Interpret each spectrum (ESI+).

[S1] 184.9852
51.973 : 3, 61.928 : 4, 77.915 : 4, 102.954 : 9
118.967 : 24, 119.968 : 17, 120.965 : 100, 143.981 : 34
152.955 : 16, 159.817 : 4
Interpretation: Reads as inorganic or metal-containing ion. Estimated probability 0.80. RT 10.1 min.

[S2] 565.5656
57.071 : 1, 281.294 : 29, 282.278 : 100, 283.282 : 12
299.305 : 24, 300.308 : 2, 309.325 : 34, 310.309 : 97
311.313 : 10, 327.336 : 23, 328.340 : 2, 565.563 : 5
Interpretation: [M+H]+ of C36H72N2O2; probably N-[2-(hexadecanoylamino)ethyl]octadecanamide, CCCCCCCCCCCCCCCCCC(=O)NCCNC(=O)CCCCCCCCCCCCCCC or a near isomer. Estimated probability 0.73. RT 10.0 min.
Fragment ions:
  281.294 = C18H37N2+
  282.278 = C18H36NO+
  299.305 = C18H39N2O+
  309.325 = C20H41N2+
  310.309 = C20H40NO+
  327.336 = C20H43N2O+
  565.563 = C36H73N2O2+ (precursor)
Possible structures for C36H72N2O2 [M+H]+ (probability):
  N-[2-(hexadecanoylamino)ethyl]octadecanamide, CCCCCCCCCCCCCCCCCC(=O)NCCNC(=O)CCCCCCCCCCCCCCC: 73%
  something else: 27%

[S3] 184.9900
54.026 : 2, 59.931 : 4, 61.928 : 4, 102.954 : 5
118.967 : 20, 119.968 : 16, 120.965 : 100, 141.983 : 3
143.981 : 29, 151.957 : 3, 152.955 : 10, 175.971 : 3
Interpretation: Reads as inorganic or metal-containing ion. Estimated probability 0.80. RT 9.9 min.

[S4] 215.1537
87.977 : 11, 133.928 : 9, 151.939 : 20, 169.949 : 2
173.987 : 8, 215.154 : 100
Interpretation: Reads as inorganic or metal-containing ion. Estimated probability 0.80. RT 9.3 min.

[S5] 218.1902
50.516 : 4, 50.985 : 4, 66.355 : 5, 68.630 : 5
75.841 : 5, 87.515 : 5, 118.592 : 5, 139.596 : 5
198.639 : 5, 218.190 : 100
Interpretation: Ion formula probably C15H24N+. This scan alone may not settle the call. RT 9.9 min.

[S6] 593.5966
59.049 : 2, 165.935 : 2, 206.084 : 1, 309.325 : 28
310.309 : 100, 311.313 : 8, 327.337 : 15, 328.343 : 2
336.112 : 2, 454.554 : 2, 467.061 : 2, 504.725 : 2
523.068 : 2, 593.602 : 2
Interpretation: [M+H]+ of C38H76N2O2; probably CCCCCCCCCCCCCCCCCC(=O)NCCNC(=O)CCCCCCCCCCCCCCCCC or a near isomer. Estimated probability 0.75. RT 9.6 min.
Fragment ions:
  309.325 = C20H41N2+
  310.309 = C20H40NO+
  327.337 = C20H43N2O+
  593.602 = C38H77N2O2+ (precursor)
Possible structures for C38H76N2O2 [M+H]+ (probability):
  CCCCCCCCCCCCCCCCCC(=O)NCCNC(=O)CCCCCCCCCCCCCCCCC: 75%
  something else: 25%

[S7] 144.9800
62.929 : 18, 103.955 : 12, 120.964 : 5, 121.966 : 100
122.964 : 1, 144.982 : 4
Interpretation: Reads as inorganic or metal-containing ion. This scan alone may not settle the call. Estimated probability 0.75. RT 9.7 min.

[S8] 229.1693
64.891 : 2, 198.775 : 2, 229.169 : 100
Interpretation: Ion formula probably C15H21N2+. This scan alone may not settle the call. RT 9.9 min.

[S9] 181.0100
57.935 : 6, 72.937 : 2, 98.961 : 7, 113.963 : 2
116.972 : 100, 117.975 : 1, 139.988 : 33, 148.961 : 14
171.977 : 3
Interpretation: Reads as inorganic or metal-containing ion. Estimated probability 0.80. RT 9.2 min.

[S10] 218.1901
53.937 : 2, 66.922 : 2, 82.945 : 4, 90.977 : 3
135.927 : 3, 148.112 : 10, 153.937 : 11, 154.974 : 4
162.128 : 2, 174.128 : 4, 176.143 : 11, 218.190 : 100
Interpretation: Ion formula probably C15H24N+. RT 9.1 min.

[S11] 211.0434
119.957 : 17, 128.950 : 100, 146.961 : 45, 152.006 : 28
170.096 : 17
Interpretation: Reads as inorganic or metal-containing ion. Estimated probability 0.80. RT 9.1 min.

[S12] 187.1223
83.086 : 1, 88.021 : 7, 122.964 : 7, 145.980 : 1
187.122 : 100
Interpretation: Ion formula probably C12H15N2+. Another ion of the same compound would help confirm this. RT 9.3 min.

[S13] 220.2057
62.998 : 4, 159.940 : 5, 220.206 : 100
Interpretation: Ion formula probably C15H26N+. This scan alone may not settle the call. RT 9.8 min.

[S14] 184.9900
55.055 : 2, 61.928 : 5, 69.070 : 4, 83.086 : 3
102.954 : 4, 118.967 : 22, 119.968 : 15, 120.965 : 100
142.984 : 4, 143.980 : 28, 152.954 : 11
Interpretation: Reads as inorganic or metal-containing ion. Estimated probability 0.80. RT 9.2 min.

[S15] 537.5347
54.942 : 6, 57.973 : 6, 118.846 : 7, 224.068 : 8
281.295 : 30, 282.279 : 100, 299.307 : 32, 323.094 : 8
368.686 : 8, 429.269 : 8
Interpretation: Likely formula C34H68N2O2 ([M+H]+, ion C34H69N2O2+). This scan alone may not settle the call. Estimated probability 0.77. RT 9.7 min.
Fragment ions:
  281.295 = C18H37N2+
  282.279 = C18H36NO+
Possible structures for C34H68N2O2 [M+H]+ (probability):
  N-[2-(hexadecanoylamino)ethyl]hexadecanamide, CCCCCCCCCCCCCCCC(=O)NCCNC(=O)CCCCCCCCCCCCCCC: 46%
  2-hexyl-N-[2-(2-hexyldecanoylamino)ethyl]decanamide, CCCCCCCCC(CCCCCC)C(=O)NCCNC(=O)C(CCCCCC)CCCCCCCC: 14%
  something else: 40%

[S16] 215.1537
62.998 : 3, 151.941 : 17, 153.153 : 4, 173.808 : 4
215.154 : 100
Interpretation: Ion formula probably C14H19N2+. RT 9.7 min.

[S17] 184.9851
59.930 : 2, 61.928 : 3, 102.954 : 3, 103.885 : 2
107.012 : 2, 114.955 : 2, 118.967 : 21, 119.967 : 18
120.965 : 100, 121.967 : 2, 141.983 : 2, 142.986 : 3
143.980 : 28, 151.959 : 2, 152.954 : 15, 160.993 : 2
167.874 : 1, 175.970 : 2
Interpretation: Reads as inorganic or metal-containing ion. Estimated probability 0.80. RT 9.7 min.

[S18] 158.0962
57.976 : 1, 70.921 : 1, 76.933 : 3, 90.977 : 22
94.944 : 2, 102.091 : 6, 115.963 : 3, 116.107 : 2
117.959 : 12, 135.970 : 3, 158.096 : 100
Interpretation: Reads as inorganic or metal-containing ion. This scan alone may not settle the call. Estimated probability 0.78. RT 9.2 min.

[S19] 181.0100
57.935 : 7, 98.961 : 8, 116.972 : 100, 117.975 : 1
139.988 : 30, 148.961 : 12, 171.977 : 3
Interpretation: Reads as inorganic or metal-containing ion. Estimated probability 0.80. RT 9.6 min.

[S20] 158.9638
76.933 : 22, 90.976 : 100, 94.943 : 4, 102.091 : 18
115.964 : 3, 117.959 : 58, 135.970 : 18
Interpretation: Reads as inorganic or metal-containing ion. Estimated probability 0.80. RT 9.1 min.

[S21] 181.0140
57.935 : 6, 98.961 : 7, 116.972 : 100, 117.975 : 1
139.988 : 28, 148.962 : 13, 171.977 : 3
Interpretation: Reads as inorganic or metal-containing ion. Estimated probability 0.80. RT 9.8 min.

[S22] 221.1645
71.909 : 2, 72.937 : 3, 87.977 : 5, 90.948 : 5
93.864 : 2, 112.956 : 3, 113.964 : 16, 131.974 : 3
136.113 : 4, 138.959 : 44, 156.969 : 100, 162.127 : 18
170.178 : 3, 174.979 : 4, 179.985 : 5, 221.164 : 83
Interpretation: Reads as inorganic or metal-containing ion. Estimated probability 0.80. RT 9.0 min.

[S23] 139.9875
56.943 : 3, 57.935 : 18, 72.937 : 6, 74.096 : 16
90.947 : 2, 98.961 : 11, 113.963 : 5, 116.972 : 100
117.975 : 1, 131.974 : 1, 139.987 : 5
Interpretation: Reads as inorganic or metal-containing ion. Estimated probability 0.80. RT 9.1 min.

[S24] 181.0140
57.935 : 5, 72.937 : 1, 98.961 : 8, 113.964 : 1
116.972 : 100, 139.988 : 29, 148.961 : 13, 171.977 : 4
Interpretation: Reads as inorganic or metal-containing ion. Estimated probability 0.80. RT 9.4 min.

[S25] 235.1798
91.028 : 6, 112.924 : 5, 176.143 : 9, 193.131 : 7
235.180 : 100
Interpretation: Likely formula C14H22N2O ([M+H]+, ion C14H23N2O+). Estimated probability 0.81. RT 9.2 min.
Fragment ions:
  91.028 = C5H3N2+
  176.143 = C12H18N+ (loss of C2H5NO)
  235.180 = C14H23N2O+ (precursor)
Possible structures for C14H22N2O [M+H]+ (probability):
  Angustifoline, C=CCC1NCC2CC1CN1C(=O)CCCC21: 10%
  something else: 90%

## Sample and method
Species: Rattus
Instrument: Q Exactive
Study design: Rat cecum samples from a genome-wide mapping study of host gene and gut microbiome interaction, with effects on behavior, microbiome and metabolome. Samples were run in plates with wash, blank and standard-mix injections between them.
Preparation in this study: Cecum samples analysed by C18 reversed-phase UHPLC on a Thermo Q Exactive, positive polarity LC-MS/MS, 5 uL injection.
Material: cecum
Method: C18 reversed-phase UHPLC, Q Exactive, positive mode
Study: SEED - Rat Cecum
Repository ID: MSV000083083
